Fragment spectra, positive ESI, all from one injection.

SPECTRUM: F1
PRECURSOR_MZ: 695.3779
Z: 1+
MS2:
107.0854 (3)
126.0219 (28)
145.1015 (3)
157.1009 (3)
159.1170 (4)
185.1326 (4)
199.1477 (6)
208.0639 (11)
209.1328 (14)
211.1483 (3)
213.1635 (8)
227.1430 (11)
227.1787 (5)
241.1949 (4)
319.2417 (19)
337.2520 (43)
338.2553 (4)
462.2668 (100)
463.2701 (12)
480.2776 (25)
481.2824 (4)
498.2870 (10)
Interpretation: Ion formula C32H59N2O12S+; adduct and structure open. Retention time: 3.9 min.

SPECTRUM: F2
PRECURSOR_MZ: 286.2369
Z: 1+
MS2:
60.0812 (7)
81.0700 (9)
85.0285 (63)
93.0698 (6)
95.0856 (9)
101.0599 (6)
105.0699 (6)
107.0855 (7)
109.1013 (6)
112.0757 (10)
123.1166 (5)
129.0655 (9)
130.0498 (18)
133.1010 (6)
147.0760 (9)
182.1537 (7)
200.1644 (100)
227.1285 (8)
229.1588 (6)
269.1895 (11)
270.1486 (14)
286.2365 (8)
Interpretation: Ion formula probably C16H32NO3+. Retention time: 3.8 min.
Peaks:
60.0812 C3H10N+
81.0700 C6H9+
85.0285 C4H5O2+
93.0698 C7H9+ loss of C9H23NO3
95.0856 C7H11+ loss of C9H21NO3
101.0599 C5H9O2+ loss of C11H23NO
105.0699 C8H9+ loss of C8H23NO3
107.0855 C8H11+ loss of C8H21NO3
109.1013 C8H13+ loss of C8H19NO3
112.0757 C6H10NO+ loss of C10H22O2
123.1166 C9H15+ loss of C7H17NO3
130.0498 C5H8NO3+ loss of C11H24
133.1010 C10H13+ loss of C6H19NO3
182.1537 C11H20NO+ loss of C5H12O2
200.1644 C11H22NO2+ loss of C5H10O
286.2365 C16H32NO3+ precursor

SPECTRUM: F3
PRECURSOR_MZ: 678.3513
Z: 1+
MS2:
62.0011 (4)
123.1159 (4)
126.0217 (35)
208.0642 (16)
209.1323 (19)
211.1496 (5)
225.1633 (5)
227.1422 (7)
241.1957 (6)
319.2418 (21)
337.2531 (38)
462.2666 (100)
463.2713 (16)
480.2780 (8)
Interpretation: Ion formula C32H56NO12S+; adduct and structure open. Retention time: 3.9 min.
Peaks:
126.0217 C2H8NO3S+
208.0642 C7H14NO4S+
209.1323 C16H17+
225.1633 C17H21+
227.1422 C16H19O+
241.1957 C18H25+
319.2418 C24H31+
337.2531 C24H33O+
480.2780 C26H42NO5S+ loss of C6H14O7

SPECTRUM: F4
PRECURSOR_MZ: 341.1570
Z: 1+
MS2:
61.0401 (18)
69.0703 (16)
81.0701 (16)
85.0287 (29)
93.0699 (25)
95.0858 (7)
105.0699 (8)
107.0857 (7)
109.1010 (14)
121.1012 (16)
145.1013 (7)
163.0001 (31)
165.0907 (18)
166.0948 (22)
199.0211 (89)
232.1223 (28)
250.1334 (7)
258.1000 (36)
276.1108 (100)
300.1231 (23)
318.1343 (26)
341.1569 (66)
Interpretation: Ion formula probably C15H26NaO7+. The call may need more than this one scan. Retention time: 3.8 min.
Peaks:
69.0703 C5H9+
81.0701 C6H9+
85.0287 C4H5O2+
93.0699 C7H9+
95.0858 C7H11+
105.0699 C8H9+
107.0857 C8H11+
109.1010 C8H13+
121.1012 C9H13+
145.1013 C11H13+ loss of C4H13NaO7
165.0907 C10H13O2+ loss of C5H13NaO5
199.0211 C6H8NaO6+ loss of C9H18O
341.1569 C15H26NaO7+ precursor

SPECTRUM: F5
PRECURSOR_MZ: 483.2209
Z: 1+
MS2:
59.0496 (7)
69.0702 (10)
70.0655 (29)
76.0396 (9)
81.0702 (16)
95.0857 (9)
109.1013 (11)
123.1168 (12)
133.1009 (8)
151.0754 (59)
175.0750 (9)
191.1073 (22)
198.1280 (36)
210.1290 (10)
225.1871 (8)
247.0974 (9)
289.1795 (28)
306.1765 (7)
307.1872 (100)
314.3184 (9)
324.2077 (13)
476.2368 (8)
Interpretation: Low-mass fragments fit 133.1009 C10H13+, 123.1168 C9H15+, 109.1013 C8H13+, 95.0857 C7H11+, 81.0702 C6H9+, 76.0396 C2H6NO2+, 70.0655 C4H8N+, 69.0702 C5H9+, 59.0496 C3H7O+. Retention time: 4.3 min.

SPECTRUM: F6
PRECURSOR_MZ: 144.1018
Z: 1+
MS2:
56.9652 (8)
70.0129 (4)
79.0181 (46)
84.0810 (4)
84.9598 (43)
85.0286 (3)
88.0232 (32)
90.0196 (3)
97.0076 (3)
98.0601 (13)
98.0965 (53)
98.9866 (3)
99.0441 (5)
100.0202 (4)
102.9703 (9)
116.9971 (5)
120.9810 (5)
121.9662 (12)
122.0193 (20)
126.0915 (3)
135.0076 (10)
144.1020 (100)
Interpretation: Ion formula C7H14NO2+; adduct and structure open. Retention time: 4.3 min.

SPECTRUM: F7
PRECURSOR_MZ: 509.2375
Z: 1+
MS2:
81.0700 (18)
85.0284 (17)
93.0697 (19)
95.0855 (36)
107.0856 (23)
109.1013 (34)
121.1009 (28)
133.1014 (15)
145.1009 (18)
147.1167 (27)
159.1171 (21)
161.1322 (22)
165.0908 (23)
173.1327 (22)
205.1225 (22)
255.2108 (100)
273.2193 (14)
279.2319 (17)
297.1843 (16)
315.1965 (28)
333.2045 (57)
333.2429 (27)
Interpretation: Ranked ion formulas (unconfirmed): C26H37O10+ (100% of fragment height). Under C26H37O10+: peaks explained: 333.2429 C21H33O3+, 333.2045 C20H29O4+, 315.1965 C20H27O3+, 297.1843 C20H25O2+, 279.2319 C18H31O2+, 255.2108 C19H27+, 205.1225 C13H17O2+, 173.1327 C13H17+, 165.0908 C10H13O2+, 161.1322 C12H17+, 159.1171 C12H15+, 147.1167 C11H15+, 145.1009 C11H13+, 133.1014 C10H13+, 121.1009 C9H13+, 109.1013 C8H13+, 107.0856 C8H11+, 95.0855 C7H11+, 93.0697 C7H9+, 85.0284 C4H5O2+, 81.0700 C6H9+. Losses from the precursor: C6H8O6 to 333.2045. Retention time: 4.2 min.

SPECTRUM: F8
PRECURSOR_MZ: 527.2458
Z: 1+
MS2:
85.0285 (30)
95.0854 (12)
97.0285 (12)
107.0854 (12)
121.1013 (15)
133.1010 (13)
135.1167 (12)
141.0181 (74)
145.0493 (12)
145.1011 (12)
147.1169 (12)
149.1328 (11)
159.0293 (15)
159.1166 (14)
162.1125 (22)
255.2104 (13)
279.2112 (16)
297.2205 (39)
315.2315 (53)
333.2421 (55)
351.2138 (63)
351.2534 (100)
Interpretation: Likely formula C24H40O11 ([M+Na]+, ion C24H40NaO11+). This ion alone may not settle the call. Retention time: 3.8 min.
Peaks:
85.0285 C4H5O2+
95.0854 C7H11+
97.0285 C5H5O2+
107.0854 C8H11+
121.1013 C9H13+
133.1010 C10H13+
135.1167 C10H15+
141.0181 C6H5O4+
145.0493 C6H9O4+
145.1011 C11H13+
147.1169 C11H15+
149.1328 C11H17+
159.0293 C6H7O5+
159.1166 C12H15+
255.2104 C19H27+
279.2112 C21H27+
297.2205 C21H29O+
315.2315 C21H31O2+
333.2421 C21H33O3+ loss of C3H7NaO8
351.2138 C18H32NaO5+ loss of C6H8O6
351.2534 C21H35O4+ loss of C3H5NaO7

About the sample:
Organism or sample type: Homo sapiens
Acquired on: Q Exactive
Study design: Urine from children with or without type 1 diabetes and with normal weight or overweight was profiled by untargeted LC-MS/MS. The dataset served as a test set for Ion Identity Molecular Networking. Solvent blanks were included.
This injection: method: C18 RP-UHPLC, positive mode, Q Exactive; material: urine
Study: IIN - Seed Urine Data
